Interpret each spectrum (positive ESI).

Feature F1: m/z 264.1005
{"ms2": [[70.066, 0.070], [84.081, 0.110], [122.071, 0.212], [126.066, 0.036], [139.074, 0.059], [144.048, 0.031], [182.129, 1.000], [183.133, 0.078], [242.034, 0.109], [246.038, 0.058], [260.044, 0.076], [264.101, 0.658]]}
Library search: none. Candidate ion formulas, none certain: C9H18N3O4S+, score 0.16. Low-mass fragments fit 84.081 C5H10N+, 70.066 C4H8N+. Elutes at 37 s.

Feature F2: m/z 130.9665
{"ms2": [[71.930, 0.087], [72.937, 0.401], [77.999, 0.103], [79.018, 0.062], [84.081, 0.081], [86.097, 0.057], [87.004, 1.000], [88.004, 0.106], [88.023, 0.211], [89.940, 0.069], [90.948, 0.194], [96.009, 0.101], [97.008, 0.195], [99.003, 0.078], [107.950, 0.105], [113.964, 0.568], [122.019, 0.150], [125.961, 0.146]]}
Likely iron adduct ion: FeC2H5NO2+. Elutes at 38 s.

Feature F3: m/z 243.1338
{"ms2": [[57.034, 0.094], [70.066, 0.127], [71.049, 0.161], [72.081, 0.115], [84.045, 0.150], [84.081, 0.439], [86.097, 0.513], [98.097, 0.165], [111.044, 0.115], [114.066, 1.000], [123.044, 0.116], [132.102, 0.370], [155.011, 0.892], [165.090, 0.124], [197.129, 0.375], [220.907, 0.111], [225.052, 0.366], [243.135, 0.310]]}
C11H19N2O4+; most likely C11H18N2O4 as [M+H]+. No structure assigned. Elutes at 40 s.
Assigned peaks: 57.034 C3H5O+; 70.066 C4H8N+; 71.049 C4H7O+; 72.081 C4H10N+; 84.045 C4H6NO+; 84.081 C5H10N+; 86.097 C5H12N+; 98.097 C6H12N+; 111.044 C6H7O2+; 123.044 C7H7O2+; 132.102 C6H14NO2+; 165.090 C10H13O2+; 197.129 C10H17N2O2+; 243.135 precursor

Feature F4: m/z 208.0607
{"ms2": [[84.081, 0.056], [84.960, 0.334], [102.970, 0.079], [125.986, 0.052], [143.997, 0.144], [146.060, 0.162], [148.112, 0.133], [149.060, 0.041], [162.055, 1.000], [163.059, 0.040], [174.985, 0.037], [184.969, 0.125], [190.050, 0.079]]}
Likely calcium adduct ion: CaC4H14N3O4+. Elutes at 40 s.

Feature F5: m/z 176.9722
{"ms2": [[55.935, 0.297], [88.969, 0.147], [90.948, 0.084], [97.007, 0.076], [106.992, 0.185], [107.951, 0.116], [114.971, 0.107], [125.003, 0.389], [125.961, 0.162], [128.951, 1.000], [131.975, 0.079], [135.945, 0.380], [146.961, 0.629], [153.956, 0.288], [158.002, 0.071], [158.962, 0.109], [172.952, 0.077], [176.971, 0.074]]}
Reads as inorganic or metal-containing ion. Elutes at 40 s.

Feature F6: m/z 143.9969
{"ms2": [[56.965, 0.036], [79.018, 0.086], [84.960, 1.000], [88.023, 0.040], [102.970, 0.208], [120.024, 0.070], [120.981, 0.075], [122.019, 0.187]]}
Reads as inorganic or metal-containing ion. This scan alone may not settle the call. Elutes at 41 s.

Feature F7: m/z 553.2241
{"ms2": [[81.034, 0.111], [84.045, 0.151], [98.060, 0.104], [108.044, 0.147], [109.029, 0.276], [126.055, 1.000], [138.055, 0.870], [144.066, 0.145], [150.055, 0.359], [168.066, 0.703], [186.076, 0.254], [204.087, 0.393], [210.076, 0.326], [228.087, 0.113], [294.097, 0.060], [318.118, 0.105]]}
C22H37N2O14+; most likely C22H36N2O14 as [M+H]+. No structure assigned. Class: Organooxygen compounds. Elutes at 41 s.
Possible structures for C22H36N2O14 [M+H]+ (probability): 15% COC(=O)C(C)OC1C(NC(C)=O)C(O)OC(COC(C)=O)C1OC1OC(CO)C(O)C(O)C1NC(C)=O (in silico); 85% not listed
Assigned peaks: 81.034 C5H5O+; 84.045 C4H6NO+; 98.060 C5H8NO+; 108.044 C6H6NO+; 109.029 C6H5O2+; 126.055 C6H8NO2+; 138.055 C7H8NO2+; 144.066 C6H10NO3+; 150.055 C8H8NO2+; 168.066 C8H10NO3+; 186.076 C8H12NO4+; 204.087 C8H14NO5+; 210.076 C10H12NO4+; 228.087 C10H14NO5+; 294.097 C14H16NO6+; 318.118 C13H20NO8+

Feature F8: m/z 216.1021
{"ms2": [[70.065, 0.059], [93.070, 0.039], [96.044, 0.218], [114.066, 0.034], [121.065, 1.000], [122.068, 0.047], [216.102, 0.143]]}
C13H14NO2+; most likely C13H13NO2 as [M+H]+. No structure assigned. Elutes at 41 s.
Assigned peaks: 70.065 C4H8N+; 96.044 C5H6NO+; 121.065 C8H9O+; 216.102 precursor

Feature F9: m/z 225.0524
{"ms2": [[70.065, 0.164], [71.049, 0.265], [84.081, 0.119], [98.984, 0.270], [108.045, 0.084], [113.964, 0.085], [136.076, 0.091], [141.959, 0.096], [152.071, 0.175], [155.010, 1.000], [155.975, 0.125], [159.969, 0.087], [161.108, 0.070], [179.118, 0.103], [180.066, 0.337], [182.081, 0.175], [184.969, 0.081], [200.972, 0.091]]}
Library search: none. No formula scored well. Low-mass fragments fit 136.076 C8H10NO+, 108.045 C6H6NO+, 84.081 C5H10N+, 71.049 C4H7O+, 70.065 C4H8N+. Elutes at 42 s.

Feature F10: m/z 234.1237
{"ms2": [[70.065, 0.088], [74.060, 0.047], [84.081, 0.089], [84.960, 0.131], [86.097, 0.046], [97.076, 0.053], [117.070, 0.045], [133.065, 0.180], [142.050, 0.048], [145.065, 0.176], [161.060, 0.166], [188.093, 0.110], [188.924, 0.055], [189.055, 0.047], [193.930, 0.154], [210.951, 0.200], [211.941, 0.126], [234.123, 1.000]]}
Ion formula probably C12H16N3O2+. The call may need more than this one scan. Elutes at 42 s.
Assigned peaks: 70.065 C4H8N+; 74.060 C3H8NO+; 84.081 C5H10N+; 86.097 C5H12N+; 97.076 C5H9N2+; 117.070 C9H9+; 133.065 C9H9O+; 145.065 C10H9O+; 161.060 C10H9O2+; 188.093 C11H12N2O+•; 234.123 precursor

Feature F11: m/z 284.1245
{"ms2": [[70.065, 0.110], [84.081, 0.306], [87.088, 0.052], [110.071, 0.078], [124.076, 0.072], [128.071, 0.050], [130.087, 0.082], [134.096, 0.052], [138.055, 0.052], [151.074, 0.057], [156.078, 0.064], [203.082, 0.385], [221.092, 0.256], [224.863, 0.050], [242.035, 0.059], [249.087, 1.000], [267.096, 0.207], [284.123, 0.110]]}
Ion formula C12H18N3O5+; adduct and structure open. This scan alone may not settle the call. Elutes at 43 s.
Assigned peaks: 70.065 C4H8N+; 84.081 C5H10N+; 110.071 C5H8N3+; 124.076 C7H10NO+; 128.071 C6H10NO2+; 130.087 C6H12NO2+; 134.096 C9H12N+; 138.055 C7H8NO2+; 203.082 C11H11N2O2+; 221.092 C11H13N2O3+; 249.087 C12H13N2O4+; 267.096 C12H15N2O5+; 284.123 precursor

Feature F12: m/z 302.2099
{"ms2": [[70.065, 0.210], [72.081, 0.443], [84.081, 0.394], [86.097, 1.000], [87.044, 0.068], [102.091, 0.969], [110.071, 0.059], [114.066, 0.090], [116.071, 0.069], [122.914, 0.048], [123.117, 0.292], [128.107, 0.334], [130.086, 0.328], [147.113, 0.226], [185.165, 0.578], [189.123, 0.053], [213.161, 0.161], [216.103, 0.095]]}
Ion formula probably C14H28N3O4+. Elutes at 43 s.
Possible structures for C14H27N3O4 [M+H]+ (probability): 9% Leu-Val-Ala, CC(C)CC(N)C(=O)NC(C(=O)NC(C)C(=O)O)C(C)C; 8% Leu-Ala-Val, CC(C)CC(N)C(=O)NC(C)C(=O)NC(C(=O)O)C(C)C; 6% Ile-Val-Ala, CCC(C)C(N)C(=O)NC(C(=O)NC(C)C(=O)O)C(C)C; 6% Val-Leu-Ala, CC(C)CC(NC(=O)C(N)C(C)C)C(=O)NC(C)C(=O)O; 6% Val-Ile-Ala, CCC(C)C(NC(=O)C(N)C(C)C)C(=O)NC(C)C(=O)O; 65% not listed
Assigned peaks: 70.065 C4H8N+; 72.081 C4H10N+; 84.081 C5H10N+; 86.097 C5H12N+; 87.044 C4H7O2+; 102.091 C5H12NO+; 110.071 C5H8N3+; 114.066 C4H8N3O+; 116.071 C5H10NO2+; 123.117 C9H15+; 128.107 C7H14NO+; 130.086 C6H12NO2+; 147.113 C6H15N2O2+; 185.165 C10H21N2O+; 189.123 C8H17N2O3+

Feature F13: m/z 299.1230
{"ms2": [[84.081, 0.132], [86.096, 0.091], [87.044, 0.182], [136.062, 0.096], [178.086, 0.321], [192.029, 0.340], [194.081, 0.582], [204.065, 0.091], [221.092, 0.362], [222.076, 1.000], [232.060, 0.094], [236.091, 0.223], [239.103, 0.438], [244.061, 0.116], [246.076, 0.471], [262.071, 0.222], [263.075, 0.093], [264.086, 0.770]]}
Ion formula C13H19N2O6+; adduct and structure open. This scan alone may not settle the call. Elutes at 44 s.
Assigned peaks: 84.081 C5H10N+; 86.096 C5H12N+; 87.044 C4H7O2+; 178.086 C10H12NO2+; 194.081 C10H12NO3+; 204.065 C11H10NO3+; 221.092 C11H13N2O3+; 222.076 C11H12NO4+; 232.060 C12H10NO4+; 236.091 C12H14NO4+; 239.103 C11H15N2O4+; 246.076 C13H12NO4+; 264.086 C13H14NO5+

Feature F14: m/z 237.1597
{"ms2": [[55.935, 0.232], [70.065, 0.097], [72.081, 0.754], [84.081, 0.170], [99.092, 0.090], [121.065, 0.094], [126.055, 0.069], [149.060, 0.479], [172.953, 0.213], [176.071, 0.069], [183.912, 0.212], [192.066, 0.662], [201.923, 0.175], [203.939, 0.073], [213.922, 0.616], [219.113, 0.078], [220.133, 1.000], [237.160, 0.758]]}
C13H21N2O2+; most likely C13H20N2O2 as [M+H]+. No structure assigned. Elutes at 47 s.
Possible structures for C13H20N2O2 [M+H]+ (probability): 25% N-(4-aminobutyl)-3-(4-hydroxyphenyl)propanimidic acid, NCCCCNC(=O)CCc1ccc(O)cc1; 10% NCCCCNC(=O)CCc1cccc(O)c1 (in silico); 8% N-(4-aminobutyl)-3-(2-hydroxyphenyl)propanamide, NCCCCNC(=O)CCc1ccccc1O; 57% not listed
Assigned peaks: 70.065 C4H8N+; 72.081 C4H10N+; 84.081 C5H10N+; 99.092 C5H11N2+; 121.065 C8H9O+; 126.055 C6H8NO2+; 149.060 C9H9O2+; 220.133 C13H18NO2+; 237.160 precursor

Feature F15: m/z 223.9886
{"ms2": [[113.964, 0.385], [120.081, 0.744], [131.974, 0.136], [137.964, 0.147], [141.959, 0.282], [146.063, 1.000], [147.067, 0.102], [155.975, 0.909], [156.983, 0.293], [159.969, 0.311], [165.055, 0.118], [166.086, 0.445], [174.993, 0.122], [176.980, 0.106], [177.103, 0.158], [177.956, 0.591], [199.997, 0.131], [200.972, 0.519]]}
Reads as inorganic or metal-containing ion. Elutes at 48 s.

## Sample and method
Species: Mus musculus
Instrument: Q Exactive
Study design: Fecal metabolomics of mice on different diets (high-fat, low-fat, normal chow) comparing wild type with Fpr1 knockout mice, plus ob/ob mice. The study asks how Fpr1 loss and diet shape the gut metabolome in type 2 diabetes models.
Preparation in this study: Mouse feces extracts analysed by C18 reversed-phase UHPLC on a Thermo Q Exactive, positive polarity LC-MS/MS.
Run details: medium: normal chow diet; genotype: Fpr1 knockout; material: feces
Title: SEED - Fpr1
